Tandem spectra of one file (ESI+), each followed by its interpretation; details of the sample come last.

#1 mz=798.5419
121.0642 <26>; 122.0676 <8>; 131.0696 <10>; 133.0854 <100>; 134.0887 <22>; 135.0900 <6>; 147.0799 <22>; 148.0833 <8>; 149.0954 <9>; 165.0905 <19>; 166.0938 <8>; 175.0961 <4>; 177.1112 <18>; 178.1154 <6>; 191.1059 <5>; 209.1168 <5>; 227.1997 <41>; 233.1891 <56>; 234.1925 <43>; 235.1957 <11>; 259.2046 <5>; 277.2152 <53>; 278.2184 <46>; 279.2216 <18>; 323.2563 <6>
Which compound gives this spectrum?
Tentative composition C40H78NO14+. The selected precursor is its M+2 isotope peak. RT 755 s.

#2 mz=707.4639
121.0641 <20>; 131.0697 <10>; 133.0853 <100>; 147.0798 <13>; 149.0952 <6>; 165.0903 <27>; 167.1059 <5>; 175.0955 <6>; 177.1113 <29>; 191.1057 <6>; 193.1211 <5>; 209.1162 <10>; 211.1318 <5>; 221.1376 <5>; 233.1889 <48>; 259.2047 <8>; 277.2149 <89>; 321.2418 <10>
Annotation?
Formula candidates: C47H63O5+ (score 0.27, explains 100%); C35H67N2O12+ (score 0.14, explains 100%). By mass alone: 149.0952 C10H13O+, 133.0853 C6H13O3+, 131.0697 C6H11O3+, 121.0641 C8H9O+. RT 757 s.

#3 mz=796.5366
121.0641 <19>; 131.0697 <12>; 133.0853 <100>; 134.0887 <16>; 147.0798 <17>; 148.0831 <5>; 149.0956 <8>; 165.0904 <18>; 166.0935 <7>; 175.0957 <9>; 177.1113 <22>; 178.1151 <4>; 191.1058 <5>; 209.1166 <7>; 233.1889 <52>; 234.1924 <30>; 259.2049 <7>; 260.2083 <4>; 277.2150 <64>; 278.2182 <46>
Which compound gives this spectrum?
Ion C40H78NO14+, likely [M+NH4]+ of C40H74O14; structure open. RT 759 s.
Candidates for C40H74O14 [M+NH4]+, with the chance of each: Triton X-100.13, CC(C)(C)CC(C)(C)c1ccc(OCCOCCOCCOCCOCCOCCOCCOCCOCCOCCOCCOCCOCCO)cc1, p=0.46; CCCCCCCCc1ccc(OCCOCCOCCOCCOCCOCCOCCOCCOCCOCCOCCOCCOCCO)cc1, p=0.13; something else, p=0.41
Peak formulas, by exact mass: 277.2150 C18H29O2+; 259.2049 C18H27O+; 233.1889 C16H25O+; 209.1166 C12H17O3+; 191.1058 C12H15O2+; 177.1113 C8H17O4+; 175.0957 C8H15O4+; 165.0904 C10H13O2+; 149.0956 C10H13O+; 147.0798 C10H11O+; 133.0853 C6H13O3+; 131.0697 C6H11O3+; 121.0641 C8H9O+

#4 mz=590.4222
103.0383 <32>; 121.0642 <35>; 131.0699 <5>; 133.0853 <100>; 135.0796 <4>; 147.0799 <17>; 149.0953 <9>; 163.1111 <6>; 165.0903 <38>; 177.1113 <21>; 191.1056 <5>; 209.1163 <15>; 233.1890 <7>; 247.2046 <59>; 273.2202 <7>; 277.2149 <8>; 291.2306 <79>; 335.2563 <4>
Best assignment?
Tentatively CCCCCCCCCc1ccc(OCCOCCOCCOCCOCCOCCOCCOCCO)cc1 or a related isomer (C31H56O9, [M+NH4]+). RT 760 s.
Candidates for C31H56O9 [M+NH4]+, with the chance of each: CCCCCCCCCc1ccc(OCCOCCOCCOCCOCCOCCOCCOCCO)cc1, p=0.13; CCCCCCC(C)(C)c1ccc(OCCOCCOCCOCCOCCOCCOCCOCCO)cc1, p=0.11; something else, p=0.76
Peak formulas, by exact mass: 291.2306 C19H31O2+; 277.2149 C18H29O2+; 273.2202 C19H29O+; 247.2046 C17H27O+; 233.1890 C16H25O+; 209.1163 C12H17O3+; 191.1056 C12H15O2+; 165.0903 C10H13O2+; 163.1111 C11H15O+; 149.0953 C10H13O+; 147.0799 C10H11O+; 135.0796 C9H11O+; 131.0699 C6H11O3+; 121.0642 C8H9O+; 103.0383 C4H7O3+

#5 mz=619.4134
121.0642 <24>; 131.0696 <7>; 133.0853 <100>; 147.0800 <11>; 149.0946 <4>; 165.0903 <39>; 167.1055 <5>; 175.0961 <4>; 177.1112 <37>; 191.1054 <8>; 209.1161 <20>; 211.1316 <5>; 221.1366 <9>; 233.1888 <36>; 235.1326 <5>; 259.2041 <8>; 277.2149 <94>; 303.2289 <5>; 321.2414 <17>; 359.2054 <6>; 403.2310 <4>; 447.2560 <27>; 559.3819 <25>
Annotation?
Formula candidates: C31H59N2O10+ (score 0.42, explains 98%). By mass alone: 133.0853 C6H13O3+, 131.0696 C6H11O3+, 121.0642 C8H9O+. RT 761 s.

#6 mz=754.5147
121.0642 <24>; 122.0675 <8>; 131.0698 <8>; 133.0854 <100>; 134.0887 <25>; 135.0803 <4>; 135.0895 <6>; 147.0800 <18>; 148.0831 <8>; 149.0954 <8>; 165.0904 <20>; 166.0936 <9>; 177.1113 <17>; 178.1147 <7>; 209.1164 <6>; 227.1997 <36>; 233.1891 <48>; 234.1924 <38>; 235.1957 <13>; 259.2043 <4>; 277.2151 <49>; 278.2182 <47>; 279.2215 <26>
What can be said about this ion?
By mass alone: 149.0954 C10H13O+, 133.0854 C6H13O3+, 131.0698 C6H11O3+, 121.0642 C8H9O+. RT 763 s.

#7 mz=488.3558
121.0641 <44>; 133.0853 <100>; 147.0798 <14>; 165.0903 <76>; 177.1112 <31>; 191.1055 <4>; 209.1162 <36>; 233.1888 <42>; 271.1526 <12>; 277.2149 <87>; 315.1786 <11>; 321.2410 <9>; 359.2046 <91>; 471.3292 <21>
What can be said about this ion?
[M+NH4]+ of C26H46O7, probably CC(C)(C)CC(C)(C)c1ccc(OCCOCCOCCOCCOCCOCCO)cc1. Class: Benzene and substituted derivatives. RT 767 s.
Candidates for C26H46O7 [M+NH4]+, with the chance of each: CC(C)(C)CC(C)(C)c1ccc(OCCOCCOCCOCCOCCOCCO)cc1, p=0.73; something else, p=0.27
Peak formulas, by exact mass: 471.3292 C26H47O7+ (loss of NH3); 359.2046 C18H31O7+ from *c1ccc(OCCOCCOCCOCCOCCOCCO)cc1; 315.1786 C16H27O6+; 271.1526 C14H23O5+; 233.1888 C16H25O+ from *CCOc1ccc(C(C)(C)CC(C)(C)C)cc1; 209.1162 C12H17O3+; 191.1055 C12H15O2+; 165.0903 C10H13O2+; 147.0798 C10H11O+; 121.0641 C8H9O+

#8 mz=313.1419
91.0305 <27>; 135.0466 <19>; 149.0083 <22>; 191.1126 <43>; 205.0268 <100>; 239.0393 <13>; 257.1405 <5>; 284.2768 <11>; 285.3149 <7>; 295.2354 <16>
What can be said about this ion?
Composition C19H21O4+; not identified further. A better scan would help confirm this. Some main peaks are unassigned, so the spectrum may be mixed. RT 771 s.

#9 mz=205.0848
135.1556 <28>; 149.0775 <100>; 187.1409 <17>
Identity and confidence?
Tentative composition C12H13O3+. A better scan would help confirm this. Some main peaks are unassigned, so the spectrum may be mixed. RT 775 s.

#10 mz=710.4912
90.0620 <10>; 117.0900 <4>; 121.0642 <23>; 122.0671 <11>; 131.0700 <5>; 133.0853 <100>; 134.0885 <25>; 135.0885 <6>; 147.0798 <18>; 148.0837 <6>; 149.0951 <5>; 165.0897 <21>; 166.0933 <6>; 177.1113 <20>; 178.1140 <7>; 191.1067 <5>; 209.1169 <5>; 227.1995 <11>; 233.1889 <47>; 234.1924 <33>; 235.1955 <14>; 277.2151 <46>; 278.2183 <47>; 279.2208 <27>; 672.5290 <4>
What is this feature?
By mass alone: 133.0853 C6H13O3+, 121.0642 C8H9O+. RT 776 s.

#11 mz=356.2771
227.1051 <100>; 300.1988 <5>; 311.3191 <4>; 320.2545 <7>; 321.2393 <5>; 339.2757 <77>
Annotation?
Tentative composition C20H38NO4+. A better scan would help confirm this. Some main peaks are unassigned, so the spectrum may be mixed. RT 781 s.

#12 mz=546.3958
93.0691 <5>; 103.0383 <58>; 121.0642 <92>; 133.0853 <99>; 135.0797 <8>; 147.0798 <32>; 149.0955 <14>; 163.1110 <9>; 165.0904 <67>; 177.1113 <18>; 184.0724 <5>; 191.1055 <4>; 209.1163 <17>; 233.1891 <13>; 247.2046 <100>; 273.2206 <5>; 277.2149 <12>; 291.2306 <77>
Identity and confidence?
Tentatively CCCCCCCCCc1ccc(OCCOCCOCCOCCOCCOCCOCCO)cc1 or a related isomer (C29H52O8, [M+NH4]+). RT 782 s.
Candidates for C29H52O8 [M+NH4]+, with the chance of each: CCCCCCCCCc1ccc(OCCOCCOCCOCCOCCOCCOCCO)cc1, p=0.21; CCCCCCC(C)(C)c1ccc(OCCOCCOCCOCCOCCOCCOCCO)cc1, p=0.17; something else, p=0.62
Peak formulas, by exact mass: 291.2306 C19H31O2+; 277.2149 C18H29O2+; 273.2206 C19H29O+; 247.2046 C17H27O+; 233.1891 C16H25O+; 209.1163 C12H17O3+; 191.1055 C12H15O2+; 165.0904 C10H13O2+; 163.1110 C11H15O+; 149.0955 C10H13O+; 147.0798 C10H11O+; 135.0797 C9H11O+; 121.0642 C8H9O+; 103.0383 C4H7O3+; 93.0691 C7H9+

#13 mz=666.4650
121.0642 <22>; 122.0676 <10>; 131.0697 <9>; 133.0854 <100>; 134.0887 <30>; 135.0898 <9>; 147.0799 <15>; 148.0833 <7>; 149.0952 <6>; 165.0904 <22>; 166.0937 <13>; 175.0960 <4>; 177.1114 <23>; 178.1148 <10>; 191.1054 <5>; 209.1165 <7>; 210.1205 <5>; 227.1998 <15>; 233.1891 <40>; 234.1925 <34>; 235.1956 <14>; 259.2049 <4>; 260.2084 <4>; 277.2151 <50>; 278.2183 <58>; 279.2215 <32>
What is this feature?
Ion C34H66NO11+, likely [M+NH4]+ of C34H62O11; structure open. The selected precursor is its M+2 isotope peak. RT 787 s.

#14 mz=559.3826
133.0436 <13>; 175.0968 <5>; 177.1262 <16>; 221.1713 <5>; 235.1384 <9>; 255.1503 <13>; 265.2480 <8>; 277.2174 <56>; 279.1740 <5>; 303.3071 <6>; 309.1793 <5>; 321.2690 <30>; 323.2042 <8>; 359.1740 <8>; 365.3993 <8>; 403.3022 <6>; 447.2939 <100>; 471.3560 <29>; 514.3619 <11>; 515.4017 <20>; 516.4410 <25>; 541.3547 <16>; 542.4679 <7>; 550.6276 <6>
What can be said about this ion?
Composition C30H55O9+; not identified further. A better scan would help confirm this. RT 790 s.

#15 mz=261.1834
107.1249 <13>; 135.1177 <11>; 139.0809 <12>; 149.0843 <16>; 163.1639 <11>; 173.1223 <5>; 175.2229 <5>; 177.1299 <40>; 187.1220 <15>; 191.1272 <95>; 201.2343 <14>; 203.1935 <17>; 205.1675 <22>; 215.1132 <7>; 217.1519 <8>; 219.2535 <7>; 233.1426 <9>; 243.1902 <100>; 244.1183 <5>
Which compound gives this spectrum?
Tentative composition C17H25O2+. A better scan would help confirm this. Some main peaks are unassigned, so the spectrum may be mixed. RT 791 s.

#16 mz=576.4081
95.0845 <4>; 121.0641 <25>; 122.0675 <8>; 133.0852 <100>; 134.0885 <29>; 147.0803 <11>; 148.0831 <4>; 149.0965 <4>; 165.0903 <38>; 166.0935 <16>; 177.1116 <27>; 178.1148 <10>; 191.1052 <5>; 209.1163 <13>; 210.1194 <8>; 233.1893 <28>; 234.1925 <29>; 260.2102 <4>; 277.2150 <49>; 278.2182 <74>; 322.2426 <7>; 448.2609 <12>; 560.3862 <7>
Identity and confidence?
Tentatively Anapoe-X-114, CC(C)(C)CC(C)(C)c1ccc(OCCOCCOCCOCCOCCOCCOCCOCCO)cc1 or a related isomer (C30H54O9, [M+NH4]+). RT 793 s.
Candidates for C30H54O9 [M+NH4]+, with the chance of each: Anapoe-X-114, CC(C)(C)CC(C)(C)c1ccc(OCCOCCOCCOCCOCCOCCOCCOCCO)cc1, p=0.47; CCCCCCCCc1ccc(OCCOCCOCCOCCOCCOCCOCCOCCO)cc1, p=0.08; something else, p=0.45
Peak formulas, by exact mass: 277.2150 C18H29O2+; 233.1893 C16H25O+; 209.1163 C12H17O3+; 191.1052 C12H15O2+; 177.1116 C8H17O4+; 165.0903 C10H13O2+; 147.0803 C10H11O+; 133.0852 C6H13O3+; 121.0641 C8H9O+; 95.0845 C7H11+

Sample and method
Species: Homo sapiens
Acquired on: LTQ Orbitrap Velos
Study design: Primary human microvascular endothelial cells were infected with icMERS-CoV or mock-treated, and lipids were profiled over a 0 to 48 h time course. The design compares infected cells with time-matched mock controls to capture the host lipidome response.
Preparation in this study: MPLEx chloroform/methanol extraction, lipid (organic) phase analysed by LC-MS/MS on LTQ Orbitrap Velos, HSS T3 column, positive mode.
This injection: treatment: icMERS-CoV infection; method: lipidomics, positive mode, HSS T3 column, LTQ Orbitrap Velos; material: primary human microvascular endothelial cells; extract: MPLEx chloroform phase (lipids); time: 12 h
Study: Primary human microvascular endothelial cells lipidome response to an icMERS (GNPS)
